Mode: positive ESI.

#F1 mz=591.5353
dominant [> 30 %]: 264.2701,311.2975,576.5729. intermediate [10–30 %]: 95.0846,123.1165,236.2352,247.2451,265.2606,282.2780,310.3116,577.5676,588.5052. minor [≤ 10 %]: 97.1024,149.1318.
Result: Tentative composition C38H71O4+. A better scan would help confirm this. Much of the strong signal is not assigned to this ion. RT 529 s.

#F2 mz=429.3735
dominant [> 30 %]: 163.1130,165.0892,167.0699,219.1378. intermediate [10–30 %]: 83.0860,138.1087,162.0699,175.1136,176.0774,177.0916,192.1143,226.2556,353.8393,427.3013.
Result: By mass alone: 83.0860 C6H11+. RT 541 s.

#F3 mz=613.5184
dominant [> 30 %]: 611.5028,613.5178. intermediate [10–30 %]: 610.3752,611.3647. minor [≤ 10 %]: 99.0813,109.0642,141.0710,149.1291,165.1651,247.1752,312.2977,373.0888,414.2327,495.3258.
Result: By mass alone: 149.1291 C6H17N2O2+. RT 539 s.

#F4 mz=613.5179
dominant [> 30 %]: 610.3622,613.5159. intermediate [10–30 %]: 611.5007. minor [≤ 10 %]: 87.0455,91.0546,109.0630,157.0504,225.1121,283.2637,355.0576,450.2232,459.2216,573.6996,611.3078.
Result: By mass alone: 91.0546 C7H7+. RT 540 s.

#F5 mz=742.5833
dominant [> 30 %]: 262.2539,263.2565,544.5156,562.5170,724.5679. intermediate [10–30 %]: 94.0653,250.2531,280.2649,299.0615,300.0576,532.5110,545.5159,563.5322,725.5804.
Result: The ion is C42H80NO9+. A better scan would help confirm this. RT 534 s.

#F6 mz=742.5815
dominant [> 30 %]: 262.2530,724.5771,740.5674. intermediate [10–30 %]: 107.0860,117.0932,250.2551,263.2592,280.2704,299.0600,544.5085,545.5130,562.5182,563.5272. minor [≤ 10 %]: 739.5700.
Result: C42H80NO9+; most likely C42H79NO9 as [M+H]+. No structure assigned. RT 531 s.

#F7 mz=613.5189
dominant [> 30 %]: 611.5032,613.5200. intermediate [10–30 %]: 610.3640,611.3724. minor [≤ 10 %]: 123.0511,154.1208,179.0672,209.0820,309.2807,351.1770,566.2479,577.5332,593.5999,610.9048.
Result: Tentative composition C38H70NaO4+. RT 540 s.

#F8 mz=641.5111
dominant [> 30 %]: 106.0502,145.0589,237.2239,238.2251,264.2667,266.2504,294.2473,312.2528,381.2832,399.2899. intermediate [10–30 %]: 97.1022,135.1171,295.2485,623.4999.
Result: C36H69N2O7+; most likely C36H68N2O7 as [M+H]+. No structure assigned. RT 542 s.

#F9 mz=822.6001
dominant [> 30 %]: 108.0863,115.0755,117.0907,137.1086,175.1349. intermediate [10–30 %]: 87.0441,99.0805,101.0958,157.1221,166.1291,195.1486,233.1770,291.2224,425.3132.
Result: By mass alone: 115.0755 C6H11O2+, 99.0805 C6H11O+, 87.0441 C4H7O2+. RT 533 s.

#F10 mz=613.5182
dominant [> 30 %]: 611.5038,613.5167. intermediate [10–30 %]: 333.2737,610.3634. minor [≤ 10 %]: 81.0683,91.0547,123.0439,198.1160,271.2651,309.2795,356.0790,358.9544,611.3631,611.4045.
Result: Tentative composition C38H70NaO4+. Another ion of the same compound would help confirm this. RT 534 s.

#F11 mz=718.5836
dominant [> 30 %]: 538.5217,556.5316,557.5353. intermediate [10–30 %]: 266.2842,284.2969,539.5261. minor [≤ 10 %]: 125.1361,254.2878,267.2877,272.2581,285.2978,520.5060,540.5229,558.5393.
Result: A weak lead: HexCer 34:0;O3, C40H79NO9, [M+H]+. RT 531 s.
Peak formulas, by exact mass: 266.2842 = C18H36N+; 538.5217 = C34H68NO3+; 556.5316 = C34H70NO4+

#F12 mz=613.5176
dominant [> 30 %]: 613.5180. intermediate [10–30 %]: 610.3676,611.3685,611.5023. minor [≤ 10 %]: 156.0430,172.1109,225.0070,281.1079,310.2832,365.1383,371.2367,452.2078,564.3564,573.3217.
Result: Tentative composition C38H70NaO4+. Another ion of the same compound would help confirm this. RT 535 s.

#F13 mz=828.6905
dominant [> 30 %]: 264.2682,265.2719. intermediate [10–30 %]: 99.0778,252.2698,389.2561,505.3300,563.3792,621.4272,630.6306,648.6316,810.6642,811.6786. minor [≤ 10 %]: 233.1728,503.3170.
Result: A weak lead: PC O-40:2, C48H94NO7P, [M+H]+. A better scan would help confirm this. RT 530 s.
Peak formulas, by exact mass: 252.2698 = C17H34N+; 264.2682 = C18H34N+; 389.2561 = C23H35NO4+•; 505.3300 = C26H50O7P+; 648.6316 = C42H82NO3+

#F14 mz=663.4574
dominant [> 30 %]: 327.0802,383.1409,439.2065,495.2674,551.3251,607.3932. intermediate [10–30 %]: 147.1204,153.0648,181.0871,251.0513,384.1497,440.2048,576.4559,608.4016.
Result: The ion is C42H64O4P+. RT 542 s.

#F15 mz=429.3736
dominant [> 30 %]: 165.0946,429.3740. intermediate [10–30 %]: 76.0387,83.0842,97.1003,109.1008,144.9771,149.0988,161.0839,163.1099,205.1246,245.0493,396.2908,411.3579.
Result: Tentative composition C29H49O2+. Much of the strong signal is not assigned to this ion. RT 542 s.

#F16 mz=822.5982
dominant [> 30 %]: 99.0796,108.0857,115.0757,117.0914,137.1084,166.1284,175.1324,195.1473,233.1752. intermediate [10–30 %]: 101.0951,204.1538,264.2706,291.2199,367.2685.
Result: By mass alone: 117.0914 C6H13O2+, 115.0757 C6H11O2+. RT 532 s.

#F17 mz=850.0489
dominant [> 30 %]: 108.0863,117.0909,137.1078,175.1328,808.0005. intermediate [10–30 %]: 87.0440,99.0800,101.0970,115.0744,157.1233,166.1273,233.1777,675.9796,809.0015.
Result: Losses from the precursor: C3H6 to 808.0005. By mass alone: 137.1078 C8H13N2+, 117.0909 C6H13O2+, 87.0440 C4H7O2+. RT 545 s.

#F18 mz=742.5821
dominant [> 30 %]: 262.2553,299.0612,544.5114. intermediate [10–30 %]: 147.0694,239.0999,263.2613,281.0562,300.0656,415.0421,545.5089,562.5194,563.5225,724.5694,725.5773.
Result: The ion is C42H80NO9+. A better scan would help confirm this. RT 536 s.

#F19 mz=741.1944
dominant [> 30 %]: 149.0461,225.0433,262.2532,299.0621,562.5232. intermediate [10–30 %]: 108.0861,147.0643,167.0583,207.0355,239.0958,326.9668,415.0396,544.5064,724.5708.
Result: By mass alone: 149.0461 C6H5N4O+. RT 537 s.

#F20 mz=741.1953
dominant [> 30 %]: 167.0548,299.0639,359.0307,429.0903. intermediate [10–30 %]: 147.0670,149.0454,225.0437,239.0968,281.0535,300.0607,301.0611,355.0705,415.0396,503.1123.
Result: By mass alone: 147.0670 C7H7N4+. RT 539 s.

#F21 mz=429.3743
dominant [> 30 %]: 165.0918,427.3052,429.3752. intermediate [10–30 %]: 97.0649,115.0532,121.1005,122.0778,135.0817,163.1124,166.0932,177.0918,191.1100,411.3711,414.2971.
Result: The ion is C29H49O2+. RT 544 s.

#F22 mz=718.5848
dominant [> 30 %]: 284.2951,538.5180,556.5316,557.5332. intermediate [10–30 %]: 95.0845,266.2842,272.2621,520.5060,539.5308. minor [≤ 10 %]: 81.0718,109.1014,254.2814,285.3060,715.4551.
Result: Tentative composition C40H80NO9+. Another ion of the same compound would help confirm this. RT 530 s.

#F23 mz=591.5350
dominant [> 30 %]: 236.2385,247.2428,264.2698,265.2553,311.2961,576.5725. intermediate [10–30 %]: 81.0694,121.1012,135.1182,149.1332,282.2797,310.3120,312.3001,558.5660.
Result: Tentative composition C38H71O4+. A better scan would help confirm this. RT 533 s.

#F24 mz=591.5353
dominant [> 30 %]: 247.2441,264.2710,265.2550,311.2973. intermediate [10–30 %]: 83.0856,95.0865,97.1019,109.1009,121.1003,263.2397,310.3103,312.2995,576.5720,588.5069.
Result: Tentative composition C38H71O4+. A better scan would help confirm this. RT 536 s.

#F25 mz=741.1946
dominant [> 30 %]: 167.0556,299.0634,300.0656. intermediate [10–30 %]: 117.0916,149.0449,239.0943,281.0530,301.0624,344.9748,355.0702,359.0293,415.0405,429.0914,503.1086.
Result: By mass alone: 149.0449 C5H9O5+, 117.0916 C6H13O2+. RT 538 s.

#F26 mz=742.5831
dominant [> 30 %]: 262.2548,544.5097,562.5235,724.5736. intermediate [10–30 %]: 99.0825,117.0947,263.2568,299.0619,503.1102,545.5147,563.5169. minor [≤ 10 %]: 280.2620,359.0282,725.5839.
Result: The ion is C42H80NO9+. RT 535 s.

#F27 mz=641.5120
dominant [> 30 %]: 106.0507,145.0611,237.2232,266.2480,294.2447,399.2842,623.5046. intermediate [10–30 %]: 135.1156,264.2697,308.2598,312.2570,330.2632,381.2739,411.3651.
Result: The ion is C36H69N2O7+. RT 542 s.

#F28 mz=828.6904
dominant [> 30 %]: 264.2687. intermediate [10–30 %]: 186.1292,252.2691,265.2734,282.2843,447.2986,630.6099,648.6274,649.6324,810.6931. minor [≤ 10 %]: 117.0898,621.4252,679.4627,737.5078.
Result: A weak lead: PC O-40:2, C48H94NO7P, [M+H]+. A better scan would help confirm this. RT 529 s.
Peak formulas, by exact mass: 252.2691 = C17H34N+; 264.2687 = C18H34N+; 648.6274 = C42H82NO3+

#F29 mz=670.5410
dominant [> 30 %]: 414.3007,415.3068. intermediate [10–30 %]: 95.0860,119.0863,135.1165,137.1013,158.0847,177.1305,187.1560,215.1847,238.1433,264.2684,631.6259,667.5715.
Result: By mass alone: 135.1165 C10H15+, 119.0863 C9H11+, 95.0860 C7H11+. RT 541 s.

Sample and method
Species: Homo sapiens
Mass spectrometer: maXis
Sample: extract: 90% EtOH; material: stool; treatment: antibiotic use within <1 week; clinical group: vaginal birth
Dataset: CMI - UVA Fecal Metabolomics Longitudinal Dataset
Tags: CMI, GNPS, Fecal, Metabolomics
